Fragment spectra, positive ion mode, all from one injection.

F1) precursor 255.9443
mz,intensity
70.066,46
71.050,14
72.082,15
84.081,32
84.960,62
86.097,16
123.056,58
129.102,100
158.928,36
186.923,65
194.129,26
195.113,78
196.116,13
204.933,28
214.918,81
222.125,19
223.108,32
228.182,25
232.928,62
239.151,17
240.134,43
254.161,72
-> No confident match or formula. Retention 660 s.

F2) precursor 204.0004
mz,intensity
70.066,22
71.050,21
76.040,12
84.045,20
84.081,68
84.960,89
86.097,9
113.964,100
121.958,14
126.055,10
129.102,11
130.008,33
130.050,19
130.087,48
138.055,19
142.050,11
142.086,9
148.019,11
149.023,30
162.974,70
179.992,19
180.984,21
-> No confident match or formula. Retention 663 s.

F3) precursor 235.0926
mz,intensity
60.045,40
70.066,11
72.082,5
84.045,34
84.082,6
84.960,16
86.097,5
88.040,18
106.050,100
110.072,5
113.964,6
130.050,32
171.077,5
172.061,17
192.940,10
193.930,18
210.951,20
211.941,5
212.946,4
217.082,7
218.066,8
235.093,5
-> [M+H]+ of C8H14N2O6; best candidate, uncertain: NC(CCC(=O)NC(CO)C(=O)O)C(=O)O. Class: Carboxylic acids and derivatives. Retention 677 s.
Structure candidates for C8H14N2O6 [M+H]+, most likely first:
  NC(CCC(=O)NC(CO)C(=O)O)C(=O)O 59%
  none of these 41%
Annotated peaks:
  m/z 235.093 C8H15N2O6+ (precursor)
  m/z 218.066 C8H12NO6+ (NH3 lost)
  m/z 217.082 C8H13N2O5+ (H2O lost)
  m/z 172.061 C7H10NO4+ (CH5NO2 lost)
  m/z 171.077 C7H11N2O3+ (CH2O2 + H2O lost)
  m/z 130.050 C5H8NO3+
  m/z 106.050 C3H8NO3+
  m/z 88.040 C3H6NO2+
  m/z 86.097 C5H12N+
  m/z 84.082 C5H10N+
  m/z 84.045 C4H6NO+
  m/z 72.082 C4H10N+
  m/z 70.066 C4H8N+
  m/z 60.045 C2H6NO+

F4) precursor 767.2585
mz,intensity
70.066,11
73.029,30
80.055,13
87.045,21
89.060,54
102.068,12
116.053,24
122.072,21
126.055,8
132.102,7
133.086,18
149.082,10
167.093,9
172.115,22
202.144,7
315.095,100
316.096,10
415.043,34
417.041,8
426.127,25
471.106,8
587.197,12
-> Precursor loses C6H12O6 to 587.197. Small ions: 167.093 C7H11N4O+, 149.082 C7H9N4+, 133.086 C6H13O3+, 132.102 C6H14NO2+, 126.055 C6H8NO2+, 122.072 C6H8N3+, 89.060 C4H9O2+, 87.045 C4H7O2+. Often a marker: 133.086 (polyethylene glycol unit), 89.060 (polyethylene glycol unit); isomers are possible. Retention 672 s.

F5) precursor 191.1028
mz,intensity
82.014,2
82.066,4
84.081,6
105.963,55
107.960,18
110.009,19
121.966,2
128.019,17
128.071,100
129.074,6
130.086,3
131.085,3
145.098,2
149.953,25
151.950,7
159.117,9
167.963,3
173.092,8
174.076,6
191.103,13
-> Ion formula C7H15N2O4+; adduct and structure open. Possibly formed in the source. Much of the strong signal is not assigned to this ion. Retention 676 s.

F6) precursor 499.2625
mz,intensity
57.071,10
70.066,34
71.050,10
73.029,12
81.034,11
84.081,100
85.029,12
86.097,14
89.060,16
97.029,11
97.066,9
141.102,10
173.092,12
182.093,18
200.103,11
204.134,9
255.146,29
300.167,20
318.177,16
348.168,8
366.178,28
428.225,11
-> Small ions: 173.092 C7H13N2O3+, 97.066 C6H9O+, 97.029 C5H5O2+, 89.060 C4H9O2+, 86.097 C5H12N+, 85.029 C4H5O2+, 84.081 C5H10N+. Often a marker: 89.060 (polyethylene glycol unit), 84.081 (lysine or pipecolate immonium); isomers are possible. Retention 682 s.

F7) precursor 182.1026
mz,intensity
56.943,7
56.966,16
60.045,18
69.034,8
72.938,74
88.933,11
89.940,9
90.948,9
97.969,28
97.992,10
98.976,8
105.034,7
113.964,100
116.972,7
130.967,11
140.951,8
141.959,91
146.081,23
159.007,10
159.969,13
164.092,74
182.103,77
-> Ion C6H16NO5+, likely [M+H]+ of C6H15NO5; structure open. Much of the strong signal is not assigned to this ion. Retention 658 s.

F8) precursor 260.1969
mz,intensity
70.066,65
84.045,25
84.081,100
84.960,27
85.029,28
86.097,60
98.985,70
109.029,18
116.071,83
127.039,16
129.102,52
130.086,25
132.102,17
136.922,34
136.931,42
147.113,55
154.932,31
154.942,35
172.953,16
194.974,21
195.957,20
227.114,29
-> Small ions: 147.113 C6H15N2O2+, 130.086 C6H12NO2+, 129.102 C6H13N2O+, 116.071 C5H10NO2+, 86.097 C5H12N+, 85.029 C4H5O2+, 84.081 C5H10N+, 84.045 C4H6NO+. Often a marker: 86.097 (leucine or isoleucine immonium), 84.081 (lysine or pipecolate immonium), 84.045 (glutamate or glutamine fragment); isomers are possible. Retention 679 s.

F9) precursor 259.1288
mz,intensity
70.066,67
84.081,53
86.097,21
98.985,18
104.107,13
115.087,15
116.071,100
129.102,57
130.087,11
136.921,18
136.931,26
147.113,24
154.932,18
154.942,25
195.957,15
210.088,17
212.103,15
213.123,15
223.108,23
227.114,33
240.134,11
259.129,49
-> Ion C11H19N2O5+, likely [M+H]+ of C11H18N2O5; structure open. Retention 669 s.
Annotated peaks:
  m/z 259.129 C11H19N2O5+ (precursor)
  m/z 223.108 C11H15N2O3+ (2 H2O lost)
  m/z 213.123 C10H17N2O3+ (CH2O2 lost)
  m/z 147.113 C6H15N2O2+
  m/z 130.087 C6H12NO2+
  m/z 129.102 C6H13N2O+
  m/z 116.071 C5H10NO2+
  m/z 115.087 C5H11N2O+
  m/z 104.107 C5H14NO+
  m/z 86.097 C5H12N+
  m/z 84.081 C5H10N+
  m/z 70.066 C4H8N+

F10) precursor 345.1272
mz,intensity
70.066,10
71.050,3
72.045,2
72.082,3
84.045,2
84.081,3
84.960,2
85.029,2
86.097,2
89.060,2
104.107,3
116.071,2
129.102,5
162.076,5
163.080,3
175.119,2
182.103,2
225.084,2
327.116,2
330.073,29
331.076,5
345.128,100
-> Tentative composition C12H22N2NaO8+. This ion alone may not settle the call. Retention 671 s.

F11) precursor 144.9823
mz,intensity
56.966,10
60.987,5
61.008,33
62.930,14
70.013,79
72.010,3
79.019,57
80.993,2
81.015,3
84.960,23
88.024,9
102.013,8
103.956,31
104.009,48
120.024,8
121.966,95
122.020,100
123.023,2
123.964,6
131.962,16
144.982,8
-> Reads as iron adduct ion (FeC3H7NO2+). Retention 682 s.

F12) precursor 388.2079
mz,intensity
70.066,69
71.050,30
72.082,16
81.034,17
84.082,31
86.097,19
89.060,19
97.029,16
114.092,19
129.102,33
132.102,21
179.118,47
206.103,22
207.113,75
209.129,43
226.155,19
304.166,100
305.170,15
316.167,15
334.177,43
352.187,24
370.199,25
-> Precursor loses H2O to 370.199, 3 H2O to 334.177, C6H10O5 to 226.155. Small ions: 132.102 C6H14NO2+, 114.092 C6H12NO+, 97.029 C5H5O2+, 89.060 C4H9O2+, 86.097 C5H12N+, 84.082 C5H10N+, 81.034 C5H5O+. Often a marker: 89.060 (polyethylene glycol unit), 86.097 (leucine or isoleucine immonium), 84.082 (lysine or pipecolate immonium); isomers are possible. Retention 665 s.

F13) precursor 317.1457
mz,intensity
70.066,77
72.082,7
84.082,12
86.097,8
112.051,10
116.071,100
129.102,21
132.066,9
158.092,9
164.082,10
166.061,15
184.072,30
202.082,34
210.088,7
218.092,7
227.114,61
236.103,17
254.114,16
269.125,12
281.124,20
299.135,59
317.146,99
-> [M+H]+ of C12H20N4O6; best candidate, uncertain: NC(CCCN=C1N=C(CC(O)C(O)CO)C(=O)N1)C(=O)O. Class: Carboxylic acids and derivatives. Retention 675 s.
Structure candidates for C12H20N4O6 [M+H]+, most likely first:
  NC(CCCN=C1N=C(CC(O)C(O)CO)C(=O)N1)C(=O)O 59%
  none of these 41%
Annotated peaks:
  m/z 317.146 C12H21N4O6+ (precursor)
  m/z 269.125 C11H17N4O4+ (CH4O2 lost)
  m/z 254.114 C11H16N3O4+ (CH5NO2 lost)
  m/z 236.103 C11H14N3O3+ (CH7NO3 lost)
  m/z 227.114 C9H15N4O3+ (C3H6O3 lost)
  m/z 218.092 C11H12N3O2+ (CH9NO4 lost)
  m/z 210.088 C9H12N3O3+
  m/z 202.082 C7H12N3O4+
  m/z 184.072 C7H10N3O3+
  m/z 166.061 C7H8N3O2+
  m/z 164.082 C8H10N3O+
  m/z 158.092 C6H12N3O2+
  m/z 132.066 C5H10NO3+
  m/z 129.102 C6H13N2O+
  m/z 116.071 C5H10NO2+
  m/z 112.051 C4H6N3O+
  m/z 86.097 C5H12N+
  m/z 84.082 C5H10N+
  m/z 72.082 C4H10N+
  m/z 70.066 C4H8N+

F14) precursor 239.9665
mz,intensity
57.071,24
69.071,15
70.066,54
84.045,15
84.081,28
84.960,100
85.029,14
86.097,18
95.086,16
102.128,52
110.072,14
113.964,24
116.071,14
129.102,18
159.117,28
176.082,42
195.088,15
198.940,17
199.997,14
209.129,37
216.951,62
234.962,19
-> No annotation. Retention 668 s.

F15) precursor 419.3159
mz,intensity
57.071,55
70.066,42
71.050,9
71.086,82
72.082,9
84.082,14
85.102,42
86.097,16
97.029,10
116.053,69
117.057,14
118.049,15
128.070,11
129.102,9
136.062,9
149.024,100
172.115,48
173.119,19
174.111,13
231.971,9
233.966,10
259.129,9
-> Small ions: 136.062 C5H6N5+, 129.102 C6H13N2O+, 97.029 C5H5O2+, 86.097 C5H12N+, 85.102 C6H13+, 84.082 C5H10N+. Often a marker: 86.097 (leucine or isoleucine immonium); isomers are possible. Retention 665 s.

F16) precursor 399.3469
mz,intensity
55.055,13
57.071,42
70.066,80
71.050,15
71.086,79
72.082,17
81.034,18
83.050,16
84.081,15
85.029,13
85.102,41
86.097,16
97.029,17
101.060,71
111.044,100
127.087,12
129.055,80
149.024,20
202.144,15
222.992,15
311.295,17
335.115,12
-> Small ions: 149.024 C8H5O3+, 129.055 C6H9O3+, 127.087 C6H11N2O+, 111.044 C6H7O2+, 101.060 C5H9O2+, 97.029 C5H5O2+, 86.097 C5H12N+, 85.102 C6H13+, 85.029 C4H5O2+, 84.081 C5H10N+, 83.050 C5H7O+, 81.034 C5H5O+. Often a marker: 149.024 (phthalate), 86.097 (leucine or isoleucine immonium), 84.081 (lysine or pipecolate immonium); isomers are possible. Retention 665 s.

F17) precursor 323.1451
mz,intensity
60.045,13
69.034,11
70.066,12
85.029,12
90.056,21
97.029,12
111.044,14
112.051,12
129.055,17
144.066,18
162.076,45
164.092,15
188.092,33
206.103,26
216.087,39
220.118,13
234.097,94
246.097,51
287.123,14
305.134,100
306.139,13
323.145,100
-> Ion C12H23N2O8+, likely [M+H]+ of C12H22N2O8; structure open. Class: Carboxylic acids and derivatives. Retention 657 s.
Annotated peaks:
  m/z 323.145 C12H23N2O8+ (precursor)
  m/z 305.134 C12H21N2O7+ (H2O lost)
  m/z 246.097 C10H16NO6+ (C2H7NO2 lost)
  m/z 234.097 C9H16NO6+ (C3H7NO2 lost)
  m/z 220.118 C9H18NO5+
  m/z 216.087 C9H14NO5+
  m/z 206.103 C8H16NO5+
  m/z 188.092 C8H14NO4+
  m/z 164.092 C6H14NO4+
  m/z 162.076 C6H12NO4+
  m/z 144.066 C6H10NO3+
  m/z 129.055 C6H9O3+
  m/z 111.044 C6H7O2+
  m/z 97.029 C5H5O2+
  m/z 90.056 C3H8NO2+
  m/z 85.029 C4H5O2+
  m/z 70.066 C4H8N+
  m/z 69.034 C4H5O+
  m/z 60.045 C2H6NO+

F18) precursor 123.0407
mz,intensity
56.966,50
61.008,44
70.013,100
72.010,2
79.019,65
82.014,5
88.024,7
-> Reads as magnesium adduct ion (MgC4H7N2O+). Retention 678 s.

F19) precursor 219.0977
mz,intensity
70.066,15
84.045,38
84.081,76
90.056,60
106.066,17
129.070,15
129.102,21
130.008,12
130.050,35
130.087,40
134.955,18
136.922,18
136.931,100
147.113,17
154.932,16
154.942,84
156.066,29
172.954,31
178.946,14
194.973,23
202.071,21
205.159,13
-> Tentative composition C8H15N2O5+. Possibly formed in the source. Retention 679 s.

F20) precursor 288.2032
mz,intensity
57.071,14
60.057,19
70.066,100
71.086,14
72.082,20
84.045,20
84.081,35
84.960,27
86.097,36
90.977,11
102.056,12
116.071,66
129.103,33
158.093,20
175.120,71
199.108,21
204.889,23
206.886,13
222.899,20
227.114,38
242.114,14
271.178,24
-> Precursor loses NH3 to 271.178. Small ions: 158.093 C6H12N3O2+, 129.103 C6H13N2O+, 86.097 C5H12N+, 84.081 C5H10N+, 84.045 C4H6NO+. Often a marker: 86.097 (leucine or isoleucine immonium), 84.081 (lysine or pipecolate immonium), 84.045 (glutamate or glutamine fragment); isomers are possible. Retention 681 s.

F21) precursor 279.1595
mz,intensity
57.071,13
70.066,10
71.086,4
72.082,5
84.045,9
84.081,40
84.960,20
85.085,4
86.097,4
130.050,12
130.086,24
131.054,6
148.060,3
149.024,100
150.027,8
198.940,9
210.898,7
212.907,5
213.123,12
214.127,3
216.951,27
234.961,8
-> Small ions: 149.024 C8H5O3+, 130.086 C6H12NO2+, 84.081 C5H10N+, 84.045 C4H6NO+. Often a marker: 149.024 (phthalate), 84.081 (lysine or pipecolate immonium); isomers are possible. Retention 679 s.

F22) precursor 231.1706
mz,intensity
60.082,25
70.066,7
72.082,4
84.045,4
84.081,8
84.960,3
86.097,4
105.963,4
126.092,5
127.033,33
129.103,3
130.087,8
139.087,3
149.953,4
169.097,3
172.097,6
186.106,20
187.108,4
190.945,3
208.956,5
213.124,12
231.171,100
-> Precursor loses C3H9N to 172.097. Small ions: 130.087 C6H12NO2+, 129.103 C6H13N2O+, 126.092 C7H12NO+, 86.097 C5H12N+, 84.081 C5H10N+, 84.045 C4H6NO+. Often a marker: 84.081 (lysine or pipecolate immonium); isomers are possible. Retention 672 s.

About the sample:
Source: Streptomyces nojiriensis
Acquired on: Q Exactive HF
Study design: Culture extracts of Streptomyces nojiriensis JCM 3382 were profiled by LC-MS/MS and GNPS molecular networking to detect secondary metabolites such as nojirimycin, tambromycins, setomimycin and linearmycins. The three runs are replicate extracts of one strain with no comparison groups.
Strain: JCM 3382
Genotype: wild type
Genome: CP071139
Material: culture extract
Dataset: LC-MS/MS analaysis of Streptomyces nojiriensis JCM 3382 for secondary metabolite screening
Tags: Streptomyces nojiriensis JCM 3382, antibiotics, nojirimycin, biosynthetic gene cluster, secondary metabolism, comparative genomics
